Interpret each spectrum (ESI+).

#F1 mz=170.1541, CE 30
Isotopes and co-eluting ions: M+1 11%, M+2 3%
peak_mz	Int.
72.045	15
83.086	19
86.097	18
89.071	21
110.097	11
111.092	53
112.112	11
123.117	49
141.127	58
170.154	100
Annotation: C10H20NO+; most likely C10H19NO as [M+H]+. No structure assigned. Elutes at 82 s.
Assigned peaks: m/z 72.045 C3H6NO+ loss of C7H14; m/z 83.086 C6H11+ loss of C4H9NO; m/z 86.097 C5H12N+ loss of C5H8O; m/z 110.097 C7H12N+ loss of C3H8O; m/z 112.112 C7H14N+ loss of C3H6O; m/z 123.117 C9H15+ loss of CH5NO; m/z 141.127 C9H17O+ loss of CH3N; m/z 170.154 C10H20NO+ precursor

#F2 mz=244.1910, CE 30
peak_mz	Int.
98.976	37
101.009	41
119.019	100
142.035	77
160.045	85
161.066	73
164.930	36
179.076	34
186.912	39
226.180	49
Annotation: Ion formula probably C13H26NO3+. A better scan would help confirm this. Much of the strong signal is not assigned to this ion. The spectrum may be mixed. Elutes at 82 s.

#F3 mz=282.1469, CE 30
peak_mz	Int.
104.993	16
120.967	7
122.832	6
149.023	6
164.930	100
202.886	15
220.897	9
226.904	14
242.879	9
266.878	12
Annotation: Ion formula probably C13H25KNO3+. Another ion of the same compound would help confirm this. Much of the strong signal is not assigned to this ion. The spectrum may be mixed. Elutes at 82 s.

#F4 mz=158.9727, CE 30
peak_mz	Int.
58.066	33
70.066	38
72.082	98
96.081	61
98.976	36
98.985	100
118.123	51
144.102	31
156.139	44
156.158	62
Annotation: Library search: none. No formula scored well. The spectrum may be mixed. Elutes at 84 s.

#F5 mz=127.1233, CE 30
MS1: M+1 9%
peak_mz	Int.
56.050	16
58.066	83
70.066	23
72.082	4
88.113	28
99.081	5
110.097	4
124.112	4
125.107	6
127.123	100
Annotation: C7H15N2+; most likely C7H14N2 as [M+H]+. No structure assigned. Elutes at 85 s.
Assigned peaks: m/z 56.050 C3H6N+ loss of C4H9N; m/z 58.066 C3H8N+ loss of C4H7N; m/z 70.066 C4H8N+ loss of C3H7N; m/z 72.082 C4H10N+ loss of C3H5N; m/z 88.113 C5H14N+ loss of C2HN; m/z 110.097 C7H12N+ loss of NH3; m/z 127.123 C7H15N2+ precursor

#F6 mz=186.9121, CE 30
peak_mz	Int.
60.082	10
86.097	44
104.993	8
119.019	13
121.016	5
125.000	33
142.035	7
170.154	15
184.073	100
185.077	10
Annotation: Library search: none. No formula scored well. The spectrum may be mixed. Elutes at 86 s.

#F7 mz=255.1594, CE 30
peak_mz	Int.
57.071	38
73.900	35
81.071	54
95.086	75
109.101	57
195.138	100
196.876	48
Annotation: Ion formula probably C14H23O4+. The spectrum may be mixed. Elutes at 88 s.
Assigned peaks: m/z 57.071 C4H9+; m/z 81.071 C6H9+; m/z 95.086 C7H11+; m/z 109.101 C8H13+; m/z 195.138 C12H19O2+ loss of C2H4O2

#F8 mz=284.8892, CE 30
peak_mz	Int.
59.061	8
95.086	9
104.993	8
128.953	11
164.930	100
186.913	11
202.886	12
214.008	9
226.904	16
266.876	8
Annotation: Reads as inorganic or metal-containing ion. The spectrum may be mixed. Elutes at 88 s.

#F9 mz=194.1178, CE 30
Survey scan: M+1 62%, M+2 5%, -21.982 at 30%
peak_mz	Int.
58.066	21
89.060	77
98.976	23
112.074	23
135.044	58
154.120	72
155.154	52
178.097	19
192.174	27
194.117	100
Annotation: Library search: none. No formula scored well. Neutral losses: C3H9N to 135.044. Low-mass fragments fit 89.060 C4H9O2+, 58.066 C3H8N+. Commonly read as 89.060 (polyethylene glycol unit), though other structures fit. Elutes at 97 s.

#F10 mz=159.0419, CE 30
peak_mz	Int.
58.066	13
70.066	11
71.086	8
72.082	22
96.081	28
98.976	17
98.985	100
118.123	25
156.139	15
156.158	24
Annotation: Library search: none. No formula scored well. The spectrum may be mixed. Elutes at 98 s.

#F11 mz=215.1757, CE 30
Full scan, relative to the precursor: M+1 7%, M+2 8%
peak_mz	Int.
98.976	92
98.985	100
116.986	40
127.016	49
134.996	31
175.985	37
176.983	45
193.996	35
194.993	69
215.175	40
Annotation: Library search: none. No formula scored well. Elutes at 99 s.

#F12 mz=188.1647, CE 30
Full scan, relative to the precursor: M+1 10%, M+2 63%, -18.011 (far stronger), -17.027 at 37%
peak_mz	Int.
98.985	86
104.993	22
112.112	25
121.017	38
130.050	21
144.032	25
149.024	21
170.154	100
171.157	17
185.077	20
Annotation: Ion formula probably C10H22NO2+. Another ion of the same compound would help confirm this. Much of the strong signal is not assigned to this ion. Elutes at 99 s.

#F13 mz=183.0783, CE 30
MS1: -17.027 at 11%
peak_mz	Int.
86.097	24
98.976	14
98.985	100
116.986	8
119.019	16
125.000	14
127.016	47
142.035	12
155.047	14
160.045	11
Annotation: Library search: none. No formula scored well. Neutral losses: C2H4 to 155.047, C4H8 to 127.016. Elutes at 99 s.

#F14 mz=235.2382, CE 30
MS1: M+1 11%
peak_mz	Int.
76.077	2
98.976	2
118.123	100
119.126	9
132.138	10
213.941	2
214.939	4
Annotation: Ion formula probably C12H31N2O2+. This spectrum alone may not be enough to confirm it. Elutes at 100 s.
Assigned peaks: m/z 118.123 C6H16NO+; m/z 132.138 C7H18NO+

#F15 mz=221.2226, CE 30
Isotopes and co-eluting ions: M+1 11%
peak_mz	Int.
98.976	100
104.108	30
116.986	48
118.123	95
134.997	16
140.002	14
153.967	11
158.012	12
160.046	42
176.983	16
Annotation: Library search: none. No formula scored well. Low-mass fragments fit 118.123 C6H16NO+, 104.108 C5H14NO+. Commonly read as 104.108 (choline), though other structures fit. Elutes at 102 s.

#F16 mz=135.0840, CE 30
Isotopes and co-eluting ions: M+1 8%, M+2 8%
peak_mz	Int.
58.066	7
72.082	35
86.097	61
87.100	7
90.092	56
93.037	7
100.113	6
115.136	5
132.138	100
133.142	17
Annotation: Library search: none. No formula scored well. Low-mass fragments fit 72.082 C4H10N+, 58.066 C3H8N+. Elutes at 102 s.

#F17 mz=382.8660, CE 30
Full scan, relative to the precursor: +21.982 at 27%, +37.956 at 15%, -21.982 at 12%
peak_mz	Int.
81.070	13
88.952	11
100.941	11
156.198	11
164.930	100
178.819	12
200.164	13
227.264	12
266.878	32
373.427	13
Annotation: Reads as inorganic or metal-containing ion. A better scan would help confirm this. Elutes at 103 s.

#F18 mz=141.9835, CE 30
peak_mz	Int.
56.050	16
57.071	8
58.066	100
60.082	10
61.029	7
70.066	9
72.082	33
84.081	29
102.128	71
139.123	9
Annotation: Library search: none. No formula scored well. The spectrum may be mixed. Elutes at 104 s.

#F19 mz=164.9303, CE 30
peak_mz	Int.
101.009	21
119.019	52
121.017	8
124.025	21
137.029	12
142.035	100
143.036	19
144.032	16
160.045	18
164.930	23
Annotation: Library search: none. No formula scored well. The spectrum may be mixed. Elutes at 106 s.

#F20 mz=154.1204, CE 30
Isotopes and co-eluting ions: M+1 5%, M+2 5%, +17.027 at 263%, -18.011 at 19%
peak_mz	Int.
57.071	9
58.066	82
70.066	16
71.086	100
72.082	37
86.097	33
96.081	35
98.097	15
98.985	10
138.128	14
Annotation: C7H17NNaO+; most likely C7H17NO as [M+Na]+. No structure assigned. Another ion of the same compound would help confirm this. Elutes at 106 s.
Assigned peaks: m/z 57.071 C4H9+ loss of C3H8NNaO; m/z 58.066 C3H8N+ loss of C4H9NaO; m/z 70.066 C4H8N+ loss of C3H9NaO; m/z 71.086 C5H11+ loss of C2H6NNaO; m/z 72.082 C4H10N+ loss of C3H7NaO; m/z 86.097 C5H12N+ loss of C2H5NaO; m/z 98.097 C6H12N+ loss of CH5NaO

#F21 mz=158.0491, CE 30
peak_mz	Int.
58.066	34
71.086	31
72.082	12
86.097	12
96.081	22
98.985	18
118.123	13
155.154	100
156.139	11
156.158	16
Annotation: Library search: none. No formula scored well. The spectrum may be mixed. Elutes at 106 s.

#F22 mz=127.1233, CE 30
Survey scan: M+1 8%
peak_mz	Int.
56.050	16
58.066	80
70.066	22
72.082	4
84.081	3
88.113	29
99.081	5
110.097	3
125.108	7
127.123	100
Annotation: C7H15N2+; most likely C7H14N2 as [M+H]+. No structure assigned. Elutes at 107 s.
Assigned peaks: m/z 56.050 C3H6N+ loss of C4H9N; m/z 58.066 C3H8N+ loss of C4H7N; m/z 70.066 C4H8N+ loss of C3H7N; m/z 72.082 C4H10N+ loss of C3H5N; m/z 88.113 C5H14N+ loss of C2HN; m/z 127.123 C7H15N2+ precursor

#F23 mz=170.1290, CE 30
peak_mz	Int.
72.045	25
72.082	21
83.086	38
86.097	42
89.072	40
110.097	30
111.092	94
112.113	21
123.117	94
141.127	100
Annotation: Ion formula probably C8H16N3O+. The spectrum may be mixed. Elutes at 108 s.
Assigned peaks: m/z 72.045 C3H6NO+ loss of C5H10N2; m/z 72.082 C4H10N+ loss of C4H6N2O; m/z 83.086 C6H11+ loss of C2H5N3O; m/z 86.097 C5H12N+ loss of C3H4N2O; m/z 89.072 C3H9N2O+ loss of C5H7N; m/z 110.097 C7H12N+ loss of CH4N2O; m/z 111.092 C6H11N2+ loss of C2H5NO; m/z 112.113 C7H14N+ loss of CH2N2O

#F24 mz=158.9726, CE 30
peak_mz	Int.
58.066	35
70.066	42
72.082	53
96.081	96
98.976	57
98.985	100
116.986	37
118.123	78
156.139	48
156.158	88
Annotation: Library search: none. No formula scored well. The spectrum may be mixed. Elutes at 109 s.

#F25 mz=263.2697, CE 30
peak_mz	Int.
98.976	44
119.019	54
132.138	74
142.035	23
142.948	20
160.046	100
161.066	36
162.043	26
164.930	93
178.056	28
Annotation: Ion formula probably C14H35N2O2+. Another ion of the same compound would help confirm this. Much of the strong signal is not assigned to this ion. The spectrum may be mixed. Elutes at 110 s.

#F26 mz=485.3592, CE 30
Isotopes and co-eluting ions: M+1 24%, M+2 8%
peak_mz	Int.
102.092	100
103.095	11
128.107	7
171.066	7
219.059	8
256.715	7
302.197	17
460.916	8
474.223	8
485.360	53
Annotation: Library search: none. Tentative formulas, best first: C26H49N2O6+ (score 0.12, explains 50%). Low-mass fragments fit 102.092 C5H12NO+. Elutes at 111 s.

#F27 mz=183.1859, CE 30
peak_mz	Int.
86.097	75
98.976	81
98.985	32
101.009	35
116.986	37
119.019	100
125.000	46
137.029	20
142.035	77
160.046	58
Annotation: Ion formula probably C11H23N2+. This spectrum alone may not be enough to confirm it. Much of the strong signal is not assigned to this ion. The spectrum may be mixed. Elutes at 112 s.

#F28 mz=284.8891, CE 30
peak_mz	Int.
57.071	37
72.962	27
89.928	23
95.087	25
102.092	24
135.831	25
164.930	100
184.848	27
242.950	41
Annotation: Reads as inorganic or metal-containing ion. The spectrum may be mixed. Elutes at 112 s.

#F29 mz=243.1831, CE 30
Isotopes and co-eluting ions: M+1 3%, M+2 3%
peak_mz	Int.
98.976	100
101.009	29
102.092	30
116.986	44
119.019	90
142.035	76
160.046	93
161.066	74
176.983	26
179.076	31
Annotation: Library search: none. No formula scored well. Low-mass fragments fit 102.092 C5H12NO+. Elutes at 114 s.

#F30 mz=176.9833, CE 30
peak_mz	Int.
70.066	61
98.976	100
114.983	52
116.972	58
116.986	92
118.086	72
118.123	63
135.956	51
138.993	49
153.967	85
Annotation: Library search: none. No formula scored well. The spectrum may be mixed. Elutes at 117 s.

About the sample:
Organism or sample type: Homo sapiens
MS platform: Thermo Q Exactive Orbitrap
This injection: genotype: IFITM3 overexpression; strain: THP1; material: cultured cells; group: THP1 Oe-IFITM3; chromatography: Reversed phase; ACQUITY UPLC HSS T3 (150 x 2.1mm,1.8um)
Title: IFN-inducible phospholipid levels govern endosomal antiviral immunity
